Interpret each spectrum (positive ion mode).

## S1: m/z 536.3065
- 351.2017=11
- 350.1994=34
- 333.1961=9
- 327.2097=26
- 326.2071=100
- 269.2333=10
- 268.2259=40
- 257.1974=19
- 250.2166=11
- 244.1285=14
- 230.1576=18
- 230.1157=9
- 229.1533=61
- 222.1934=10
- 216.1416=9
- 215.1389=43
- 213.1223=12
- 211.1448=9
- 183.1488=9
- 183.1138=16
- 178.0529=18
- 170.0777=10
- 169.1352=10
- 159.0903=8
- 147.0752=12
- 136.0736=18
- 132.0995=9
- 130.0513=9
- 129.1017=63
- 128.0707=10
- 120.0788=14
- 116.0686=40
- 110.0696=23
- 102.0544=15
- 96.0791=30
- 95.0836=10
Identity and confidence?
Tentative composition C26H42N5O7+. A better scan would help confirm this. RT = 351 s.
Peak assignments: m/z 350.1994 C13H28N5O6+ loss of C13H14O; m/z 333.1961 C15H29N2O6+; m/z 269.2333 C14H29N4O+; m/z 268.2259 C16H30NO2+; m/z 250.2166 C16H28NO+; m/z 230.1157 C14H16NO2+; m/z 229.1533 C11H21N2O3+; m/z 222.1934 C13H24N3+; m/z 213.1223 C10H17N2O3+; m/z 211.1448 C16H19+; m/z 183.1488 C10H19N2O+; m/z 183.1138 C14H15+; m/z 159.0903 C10H11N2+; m/z 147.0752 C5H11N2O3+; m/z 136.0736 C8H10NO+; m/z 128.0707 C6H10NO2+; m/z 120.0788 C8H10N+; m/z 116.0686 C5H10NO2+; m/z 110.0696 C5H8N3+; m/z 102.0544 C4H8NO2+; m/z 96.0791 C6H10N+; m/z 95.0836 C7H11+

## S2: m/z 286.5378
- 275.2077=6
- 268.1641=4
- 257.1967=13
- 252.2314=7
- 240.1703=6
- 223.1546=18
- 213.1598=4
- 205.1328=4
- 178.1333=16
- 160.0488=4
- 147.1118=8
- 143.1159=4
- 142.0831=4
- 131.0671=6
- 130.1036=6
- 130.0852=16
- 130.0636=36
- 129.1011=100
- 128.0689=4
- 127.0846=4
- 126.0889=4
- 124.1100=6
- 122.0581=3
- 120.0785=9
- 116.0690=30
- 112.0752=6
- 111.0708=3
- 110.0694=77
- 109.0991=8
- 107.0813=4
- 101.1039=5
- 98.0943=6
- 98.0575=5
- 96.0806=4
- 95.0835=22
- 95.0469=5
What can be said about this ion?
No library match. No formula scored well. RT = 273 s

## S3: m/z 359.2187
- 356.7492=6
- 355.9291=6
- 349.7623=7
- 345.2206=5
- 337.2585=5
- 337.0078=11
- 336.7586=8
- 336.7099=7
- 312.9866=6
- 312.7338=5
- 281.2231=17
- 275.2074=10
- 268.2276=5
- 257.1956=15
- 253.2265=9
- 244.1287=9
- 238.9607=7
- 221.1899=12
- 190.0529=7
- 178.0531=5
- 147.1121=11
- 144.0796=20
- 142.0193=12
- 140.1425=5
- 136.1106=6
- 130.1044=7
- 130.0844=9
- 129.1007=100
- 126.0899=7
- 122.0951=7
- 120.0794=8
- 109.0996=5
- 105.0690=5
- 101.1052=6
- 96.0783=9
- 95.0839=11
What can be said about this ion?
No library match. No formula scored well. Fragments with one fitting formula: 140.1425 C9H18N+, 101.1052 C5H13N2+. RT = 390 s

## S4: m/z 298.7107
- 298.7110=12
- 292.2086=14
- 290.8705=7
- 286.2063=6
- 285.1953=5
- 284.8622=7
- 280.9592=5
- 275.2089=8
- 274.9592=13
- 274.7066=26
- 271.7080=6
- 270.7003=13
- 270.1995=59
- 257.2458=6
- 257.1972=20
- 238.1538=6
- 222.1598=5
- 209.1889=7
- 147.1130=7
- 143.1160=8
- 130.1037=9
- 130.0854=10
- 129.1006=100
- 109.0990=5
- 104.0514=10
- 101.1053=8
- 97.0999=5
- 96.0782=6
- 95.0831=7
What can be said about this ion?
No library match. No formula scored well. Fragments with one fitting formula: 97.0999 C7H13+. RT = 286 s

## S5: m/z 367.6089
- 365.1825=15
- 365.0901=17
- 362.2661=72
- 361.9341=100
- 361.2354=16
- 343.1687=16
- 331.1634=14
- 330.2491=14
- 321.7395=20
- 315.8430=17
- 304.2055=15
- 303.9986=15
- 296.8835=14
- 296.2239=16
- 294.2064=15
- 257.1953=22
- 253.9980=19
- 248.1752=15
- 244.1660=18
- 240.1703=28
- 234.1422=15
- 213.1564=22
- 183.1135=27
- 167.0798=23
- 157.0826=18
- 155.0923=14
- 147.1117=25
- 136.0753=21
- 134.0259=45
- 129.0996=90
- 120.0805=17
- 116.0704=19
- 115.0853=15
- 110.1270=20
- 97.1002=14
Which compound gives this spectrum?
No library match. No formula scored well. Fragments with one fitting formula: 116.0704 C5H10NO2+, 115.0853 C5H11N2O+, 97.1002 C7H13+. RT = 254 s

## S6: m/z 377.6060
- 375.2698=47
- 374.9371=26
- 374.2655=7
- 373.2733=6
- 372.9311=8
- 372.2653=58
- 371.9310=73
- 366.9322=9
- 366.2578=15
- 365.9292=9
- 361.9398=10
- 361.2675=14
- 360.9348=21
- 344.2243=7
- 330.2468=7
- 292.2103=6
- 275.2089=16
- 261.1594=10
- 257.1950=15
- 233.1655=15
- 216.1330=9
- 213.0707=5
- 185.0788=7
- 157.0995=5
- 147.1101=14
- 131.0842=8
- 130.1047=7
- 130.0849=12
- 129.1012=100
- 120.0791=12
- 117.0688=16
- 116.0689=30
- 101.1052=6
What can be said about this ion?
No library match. No formula scored well. Fragments with one fitting formula: 147.1101 C6H15N2O2+, 116.0689 C5H10NO2+, 101.1052 C5H13N2+. RT = 276 s

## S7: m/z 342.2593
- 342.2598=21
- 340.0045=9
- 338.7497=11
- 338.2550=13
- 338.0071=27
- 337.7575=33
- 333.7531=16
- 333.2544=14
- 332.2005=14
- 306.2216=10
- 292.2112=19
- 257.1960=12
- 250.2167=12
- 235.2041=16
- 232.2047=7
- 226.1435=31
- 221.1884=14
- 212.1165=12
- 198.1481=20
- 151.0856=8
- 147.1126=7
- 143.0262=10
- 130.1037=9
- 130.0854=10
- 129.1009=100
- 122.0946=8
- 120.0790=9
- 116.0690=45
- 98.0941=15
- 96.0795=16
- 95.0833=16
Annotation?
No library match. No formula scored well. Fragments with one fitting formula: 116.0690 C5H10NO2+, 98.0941 C6H12N+. RT = 386 s

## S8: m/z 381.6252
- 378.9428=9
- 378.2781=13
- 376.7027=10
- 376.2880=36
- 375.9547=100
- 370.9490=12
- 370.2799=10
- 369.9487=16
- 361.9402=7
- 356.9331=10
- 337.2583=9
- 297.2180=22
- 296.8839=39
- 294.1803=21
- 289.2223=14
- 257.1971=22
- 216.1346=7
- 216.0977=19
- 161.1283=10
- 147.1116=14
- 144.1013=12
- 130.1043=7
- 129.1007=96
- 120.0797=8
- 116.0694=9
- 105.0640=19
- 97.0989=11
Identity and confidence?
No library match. No formula scored well. Fragments with one fitting formula: 116.0694 C5H10NO2+, 97.0989 C7H13+. RT = 344 s

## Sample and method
Source: Xenorhabdus
Instrument: impact
Preparation in this study: Bacterial culture extracts analysed by UPLC-HRMS on a Bruker impact QTOF instrument.
Study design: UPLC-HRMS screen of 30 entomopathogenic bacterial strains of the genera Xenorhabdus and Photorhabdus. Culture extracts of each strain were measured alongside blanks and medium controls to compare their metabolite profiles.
Title: Xenorhabdus Photorhabdus GoetheUni
